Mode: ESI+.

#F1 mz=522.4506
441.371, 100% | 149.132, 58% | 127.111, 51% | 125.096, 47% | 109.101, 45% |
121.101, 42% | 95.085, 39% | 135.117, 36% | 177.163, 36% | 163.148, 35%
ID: Ion C32H60NO4+, likely [M+NH4]+ of C32H56O4; structure open. It comes off at 7.6 min.

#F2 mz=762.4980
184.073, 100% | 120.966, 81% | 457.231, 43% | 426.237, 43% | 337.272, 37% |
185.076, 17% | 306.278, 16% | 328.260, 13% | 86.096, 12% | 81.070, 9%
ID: Small ions: 86.096 C5H12N+, 81.070 C6H9+. Formula: undetermined. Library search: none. It comes off at 7.3 min.

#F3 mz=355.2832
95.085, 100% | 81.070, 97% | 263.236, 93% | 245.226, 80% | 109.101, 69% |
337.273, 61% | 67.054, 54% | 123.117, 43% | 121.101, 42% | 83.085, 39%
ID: Mass differences fit H2O to 337.273. Ion C21H39O4+, likely [M+H]+ of C21H38O4; structure open. It comes off at 7.5 min.

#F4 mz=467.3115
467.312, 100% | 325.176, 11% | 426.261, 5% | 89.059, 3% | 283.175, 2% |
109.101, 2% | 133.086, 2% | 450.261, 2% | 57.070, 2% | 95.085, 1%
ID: Fragment formulas: 325.176 C19H26NaO3+, 109.101 C8H13+, 57.070 C4H9+. Ion formula probably C28H44NaO4+. It comes off at 7.2 min.

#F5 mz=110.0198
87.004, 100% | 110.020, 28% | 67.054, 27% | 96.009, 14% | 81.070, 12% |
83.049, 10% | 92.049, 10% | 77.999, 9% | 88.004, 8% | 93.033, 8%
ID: Formula: undetermined. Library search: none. It comes off at 7.0 min.

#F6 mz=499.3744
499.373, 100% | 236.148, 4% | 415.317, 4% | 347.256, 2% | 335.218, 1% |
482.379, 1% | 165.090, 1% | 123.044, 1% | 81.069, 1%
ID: Ion formula probably C30H52NaO4+. It comes off at 7.2 min.
Structure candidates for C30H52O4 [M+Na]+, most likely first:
  CC(C)(O)C=CCC(C)(O)C1CCC2(C)C1C(O)CC1C3(C)CCC(O)C(C)(C)C3CCC12C: 0.12
  CC(C)(O)C=CCC(C)(O)C1C(O)CC2(C)C1CCC1C3(C)CCC(O)C(C)(C)C3CCC12C: 0.03
  none of these: 0.85

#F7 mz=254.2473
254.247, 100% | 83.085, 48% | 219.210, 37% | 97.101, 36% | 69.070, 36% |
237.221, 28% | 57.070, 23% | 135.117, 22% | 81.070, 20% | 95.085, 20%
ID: Mass differences fit NH3 to 237.221, H2O + NH3 to 219.210. Fragments: 219.210 C16H27+, 97.101 C7H13+, 83.085 C6H11+, 69.070 C5H9+. Ion C16H32NO+, likely [M+H]+ of C16H31NO; structure open. Class: Fatty Acyls. It comes off at 7.2 min.

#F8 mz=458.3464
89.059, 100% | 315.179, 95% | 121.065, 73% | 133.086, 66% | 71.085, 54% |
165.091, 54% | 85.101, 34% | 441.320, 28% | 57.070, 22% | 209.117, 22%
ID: Mass differences fit NH3 to 441.320. [M+NH4]+ of C25H44O6; a weak lead is CCCCCCCCCc1ccc(OCCOCCOCCOCCOCCO)cc1 or something close to it. Class: Benzene and substituted derivatives. It comes off at 7.1 min.
Structure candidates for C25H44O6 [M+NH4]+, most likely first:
  CCCCCCC(C)(C)c1ccc(OCCOCCOCCOCCOCCO)cc1: 0.28
  CCCCCCCCCc1ccc(OCCOCCOCCOCCOCCO)cc1: 0.14
  none of these: 0.58

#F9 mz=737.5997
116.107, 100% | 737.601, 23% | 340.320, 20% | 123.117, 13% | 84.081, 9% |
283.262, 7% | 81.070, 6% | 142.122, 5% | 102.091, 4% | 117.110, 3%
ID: Small ions: 142.122 C8H16NO+, 123.117 C9H15+, 116.107 C6H14NO+, 84.081 C5H10N+, 81.070 C6H9+. Candidate ion formulas, none certain: C43H81N2O7+ (86% of fragment height). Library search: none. It comes off at 7.4 min.

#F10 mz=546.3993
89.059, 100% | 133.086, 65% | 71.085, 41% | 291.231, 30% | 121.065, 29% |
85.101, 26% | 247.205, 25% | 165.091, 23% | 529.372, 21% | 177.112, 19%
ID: Mass differences fit NH3 to 529.372. Fragments: 291.231 C19H31O2+, 121.065 C8H9O+, 85.101 C6H13+, 71.085 C5H11+. [M+NH4]+ of C29H52O8; a weak lead is CCCCCCCCCc1ccc(OCCOCCOCCOCCOCCOCCOCCO)cc1 or something close to it. Class: Benzene and substituted derivatives. It comes off at 7.1 min.
Structure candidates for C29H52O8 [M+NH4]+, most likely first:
  CCCCCCCCCc1ccc(OCCOCCOCCOCCOCCOCCOCCO)cc1: 0.22
  CCCCCCC(C)(C)c1ccc(OCCOCCOCCOCCOCCOCCOCCO)cc1: 0.18
  none of these: 0.60

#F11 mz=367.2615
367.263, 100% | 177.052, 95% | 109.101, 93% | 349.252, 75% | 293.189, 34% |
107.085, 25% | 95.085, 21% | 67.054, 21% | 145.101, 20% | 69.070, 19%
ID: Mass differences fit H2O to 349.252. Peaks explained: 349.252 C25H33O+, 109.101 C8H13+. Composition C25H35O2+; not identified further. Class: Prenol lipids. It comes off at 7.2 min.

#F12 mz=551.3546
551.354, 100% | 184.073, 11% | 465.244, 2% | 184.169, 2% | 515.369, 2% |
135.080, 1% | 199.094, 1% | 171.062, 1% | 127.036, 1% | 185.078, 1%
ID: Small ions: 135.080 C9H11O+. Formula: undetermined. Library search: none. It comes off at 7.1 min.

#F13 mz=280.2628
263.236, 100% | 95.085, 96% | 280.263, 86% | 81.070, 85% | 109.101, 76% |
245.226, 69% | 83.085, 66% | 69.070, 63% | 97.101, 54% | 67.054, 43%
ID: Mass differences fit NH3 to 263.236, H2O + NH3 to 245.226. Tentatively the lipid FA 18:2 amide (C18H33NO, [M+H]+). It comes off at 7.5 min.

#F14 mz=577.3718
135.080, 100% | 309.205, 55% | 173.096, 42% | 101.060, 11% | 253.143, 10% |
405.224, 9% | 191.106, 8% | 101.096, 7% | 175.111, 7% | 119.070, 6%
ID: Fragments: 309.205 C18H29O4+, 253.143 C14H21O4+, 191.106 C12H15O2+, 173.096 C12H13O+, 135.080 C9H11O+, 101.060 C5H9O2+. Ion C33H53O8+, likely [M+H]+ of C33H52O8; structure open. It comes off at 7.1 min.
Structure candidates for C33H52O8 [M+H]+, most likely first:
  CCCCOCCOCC(O)COc1ccc(C(C)(C)c2ccc(OCC(O)COCCOCCCC)cc2)cc1 (in silico): 0.17
  none of these: 0.83

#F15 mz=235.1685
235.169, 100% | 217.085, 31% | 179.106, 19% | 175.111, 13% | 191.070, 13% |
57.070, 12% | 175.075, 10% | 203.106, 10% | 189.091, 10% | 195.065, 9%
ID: Mass differences fit C4H8 to 179.106. Main product ions: 179.106 C11H15O2+, 175.111 C12H15O+, 57.070 C4H9+. Ion formula probably C15H23O2+. It comes off at 7.4 min.

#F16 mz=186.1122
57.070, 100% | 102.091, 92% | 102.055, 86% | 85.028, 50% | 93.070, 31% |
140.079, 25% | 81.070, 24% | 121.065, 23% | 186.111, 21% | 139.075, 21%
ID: Mass differences fit C5H7NO3 to 57.070. Peaks explained: 102.091 C5H12NO+, 102.055 C4H8NO2+, 85.028 C4H5O2+, 57.070 C4H9+. Ion C9H16NO3+, likely [M+H]+ of C9H15NO3; structure open. It comes off at 7.5 min.
Structure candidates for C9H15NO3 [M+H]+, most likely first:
  CC(=O)CC(=O)NC(=O)CC(C)C (in silico): 0.07
  2-methyl-N-(3-oxobutanoyl)butanamide, CCC(C)C(=O)NC(=O)CC(C)=O: 0.06
  N-(3-oxobutanoyl)pentanamide, CCCCC(=O)NC(=O)CC(C)=O: 0.04
  none of these: 0.83

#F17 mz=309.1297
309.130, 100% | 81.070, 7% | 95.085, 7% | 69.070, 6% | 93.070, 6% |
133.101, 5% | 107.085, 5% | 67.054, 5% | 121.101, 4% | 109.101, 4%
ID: Fragment formulas: 95.085 C7H11+, 93.070 C7H9+, 81.070 C6H9+, 69.070 C5H9+. Ion C14H22NaO6+, likely [M+Na]+ of C14H22O6; structure open. It comes off at 7.4 min.

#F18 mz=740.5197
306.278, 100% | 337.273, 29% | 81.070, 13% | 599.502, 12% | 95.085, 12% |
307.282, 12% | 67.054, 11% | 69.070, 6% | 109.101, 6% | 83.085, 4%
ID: Mass differences fit C2H8NO4P to 599.502. Ion C41H75NO8P+, likely [M+H]+ of C41H74NO8P; structure open. Class: Glycerophospholipids. It comes off at 7.3 min.
Structure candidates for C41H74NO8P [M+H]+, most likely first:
  LNAPE 18:2/N-18:2, CCCCCC=CCC=CCCCCCCCC(=O)NCCOP(=O)(O)OCC(O)COC(=O)CCCCCCCC=CCC=CCCCCC: 0.30
  none of these: 0.70

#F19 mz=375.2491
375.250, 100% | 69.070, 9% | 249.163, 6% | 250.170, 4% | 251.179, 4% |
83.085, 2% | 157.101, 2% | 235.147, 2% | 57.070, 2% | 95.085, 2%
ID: Tentatively the lipid MG 18:3 (C21H36O4, [M+Na]+). This ion alone may not settle the call. It comes off at 7.1 min.

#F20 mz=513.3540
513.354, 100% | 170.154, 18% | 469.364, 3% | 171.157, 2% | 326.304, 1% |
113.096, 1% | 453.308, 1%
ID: Mass differences fit CO2 to 469.364. Composition C30H50NaO5+; not identified further. This ion alone may not settle the call. It comes off at 7.1 min.

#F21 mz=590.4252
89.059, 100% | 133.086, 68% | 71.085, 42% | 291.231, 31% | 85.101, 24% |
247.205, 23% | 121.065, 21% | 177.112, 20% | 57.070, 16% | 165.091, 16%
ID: [M+NH4]+ of C31H56O9; a weak lead is CCCCCCCCCc1ccc(OCCOCCOCCOCCOCCOCCOCCOCCO)cc1 or something close to it. Class: Phenol ethers. It comes off at 7.1 min.
Structure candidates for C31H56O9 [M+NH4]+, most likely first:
  CCCCCCCCCc1ccc(OCCOCCOCCOCCOCCOCCOCCOCCO)cc1: 0.30
  CCCCCCC(C)(C)c1ccc(OCCOCCOCCOCCOCCOCCOCCOCCO)cc1: 0.20
  none of these: 0.50

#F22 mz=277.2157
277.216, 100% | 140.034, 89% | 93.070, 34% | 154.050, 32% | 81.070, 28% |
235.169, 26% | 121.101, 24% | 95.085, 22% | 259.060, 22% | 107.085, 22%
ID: Mass differences fit C3H6 to 235.169. Fragments: 235.169 C15H23O2+, 95.085 C7H11+, 93.070 C7H9+, 81.070 C6H9+. Composition C18H29O2+; not identified further. It comes off at 7.6 min.

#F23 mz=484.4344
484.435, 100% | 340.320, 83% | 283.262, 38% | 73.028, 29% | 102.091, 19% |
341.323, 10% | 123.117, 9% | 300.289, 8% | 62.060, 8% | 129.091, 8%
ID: Ion formula probably C29H58NO4+. It comes off at 7.3 min.

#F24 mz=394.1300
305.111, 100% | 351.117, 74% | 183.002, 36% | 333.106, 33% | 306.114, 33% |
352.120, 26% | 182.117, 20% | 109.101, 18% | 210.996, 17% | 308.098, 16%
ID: Small ions: 109.101 C8H13+. Formula: undetermined. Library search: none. It comes off at 7.2 min.

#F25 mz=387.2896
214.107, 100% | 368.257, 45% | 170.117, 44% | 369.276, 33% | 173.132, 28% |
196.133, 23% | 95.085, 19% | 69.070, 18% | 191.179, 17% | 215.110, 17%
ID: Ion C25H39O3+, likely [M+H]+ of C25H38O3; structure open. It comes off at 7.6 min.

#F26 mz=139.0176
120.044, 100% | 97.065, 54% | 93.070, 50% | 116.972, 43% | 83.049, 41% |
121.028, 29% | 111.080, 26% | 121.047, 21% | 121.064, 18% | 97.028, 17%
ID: Formula: undetermined. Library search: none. It comes off at 7.5 min.

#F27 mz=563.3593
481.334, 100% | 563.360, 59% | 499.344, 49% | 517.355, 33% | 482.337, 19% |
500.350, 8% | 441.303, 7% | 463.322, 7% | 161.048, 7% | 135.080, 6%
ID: Mass differences fit CH2O2 to 517.355, CH2O2 + H2O to 499.344. Small ions: 135.080 C9H11O+. Formula: undetermined. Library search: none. It comes off at 7.4 min.

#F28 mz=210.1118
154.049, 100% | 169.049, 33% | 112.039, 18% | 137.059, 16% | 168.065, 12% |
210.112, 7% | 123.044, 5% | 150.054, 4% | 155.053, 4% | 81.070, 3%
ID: Mass differences fit C3H6 to 168.065, C4H8 to 154.049. Ion C11H16NO3+, likely [M+H]+ of C11H15NO3; structure open. It comes off at 7.3 min.

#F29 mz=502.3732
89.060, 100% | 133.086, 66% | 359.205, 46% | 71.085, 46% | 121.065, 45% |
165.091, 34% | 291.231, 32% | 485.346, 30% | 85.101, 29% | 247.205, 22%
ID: Mass differences fit NH3 to 485.346. Assigned ions: 485.346 C27H49O7+, 359.205 C18H31O7+, 165.091 C10H13O2+, 121.065 C8H9O+, 85.101 C6H13+, 71.085 C5H11+. [M+NH4]+ of C27H48O7; a weak lead is CCCCCCCCCc1ccc(OCCOCCOCCOCCOCCOCCO)cc1 or something close to it. Class: Benzene and substituted derivatives. It comes off at 7.1 min.
Structure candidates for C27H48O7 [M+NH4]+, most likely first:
  CCCCCCC(C)(C)c1ccc(OCCOCCOCCOCCOCCOCCO)cc1: 0.21
  CCCCCCCCCc1ccc(OCCOCCOCCOCCOCCOCCO)cc1: 0.14
  none of these: 0.65

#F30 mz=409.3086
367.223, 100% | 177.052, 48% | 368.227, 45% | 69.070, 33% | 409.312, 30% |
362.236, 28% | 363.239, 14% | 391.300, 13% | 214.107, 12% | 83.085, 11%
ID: Composition C28H41O2+; not identified further. This scan alone may not settle the call. Some main peaks are unassigned, so the spectrum may be mixed. It comes off at 7.2 min.

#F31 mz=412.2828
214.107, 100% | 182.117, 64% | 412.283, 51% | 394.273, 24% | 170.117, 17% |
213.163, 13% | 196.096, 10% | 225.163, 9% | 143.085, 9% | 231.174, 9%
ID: Mass differences fit H2O to 394.273. Peaks explained: 394.273 C26H36NO2+, 225.163 C17H21+, 213.163 C16H21+, 196.096 C10H14NO3+, 182.117 C10H16NO2+, 170.117 C9H16NO2+. Composition C26H38NO3+; not identified further. Class: Prenol lipids. It comes off at 7.2 min.

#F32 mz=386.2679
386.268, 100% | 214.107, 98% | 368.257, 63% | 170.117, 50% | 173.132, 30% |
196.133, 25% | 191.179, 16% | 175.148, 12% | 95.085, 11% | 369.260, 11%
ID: Mass differences fit H2O to 368.257. Peaks explained: 368.257 C24H34NO2+, 196.133 C11H18NO2+, 173.132 C13H17+, 170.117 C9H16NO2+. Ion C24H36NO3+, likely [M+H]+ of C24H35NO3; structure open. It comes off at 7.5 min.

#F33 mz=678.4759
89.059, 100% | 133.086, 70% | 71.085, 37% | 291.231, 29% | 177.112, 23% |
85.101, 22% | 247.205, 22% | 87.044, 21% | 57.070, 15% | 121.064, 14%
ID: [M+NH4]+ of C35H64O11; a weak lead is CCCCCCCCCc1ccc(OCCOCCOCCOCCOCCOCCOCCOCCOCCOCCO)cc1 or something close to it. Class: Phenol ethers. It comes off at 7.1 min.
Structure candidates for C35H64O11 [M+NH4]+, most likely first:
  CCCCCCCCCc1ccc(OCCOCCOCCOCCOCCOCCOCCOCCOCCOCCO)cc1: 0.18
  CCCCCCC(C)(C)c1ccc(OCCOCCOCCOCCOCCOCCOCCOCCOCCOCCO)cc1: 0.14
  CC(C)CC(C)CC(C)c1ccc(OCCOCCOCCOCCOCCOCCOCCOCCOCCOCCO)cc1: 0.06
  none of these: 0.62

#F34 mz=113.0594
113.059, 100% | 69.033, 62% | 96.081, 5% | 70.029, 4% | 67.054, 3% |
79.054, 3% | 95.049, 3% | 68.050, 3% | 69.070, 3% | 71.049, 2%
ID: Peaks explained: 95.049 C6H7O+, 69.033 C4H5O+, 67.054 C5H7+. Tentatively (Hydroxyethyl)methacrylate, C=C(C)C(=O)OCCO (C6H10O3, [M+H-H2O]+). It comes off at 7.6 min.
Structure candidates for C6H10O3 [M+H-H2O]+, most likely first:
  (Hydroxyethyl)methacrylate, C=C(C)C(=O)OCCO: 0.67
  none of these: 0.33

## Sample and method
Species: Alternaria
Mass spectrometer: Q Exactive
Preparation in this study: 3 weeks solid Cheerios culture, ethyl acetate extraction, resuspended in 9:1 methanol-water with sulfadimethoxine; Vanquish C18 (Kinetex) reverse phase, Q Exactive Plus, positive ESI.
Extract: ethyl acetate
Method: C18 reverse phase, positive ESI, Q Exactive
Time: 3 weeks
Material: fungal culture extract
Title: Chemical and Genetic Fungal Diversity
MassIVE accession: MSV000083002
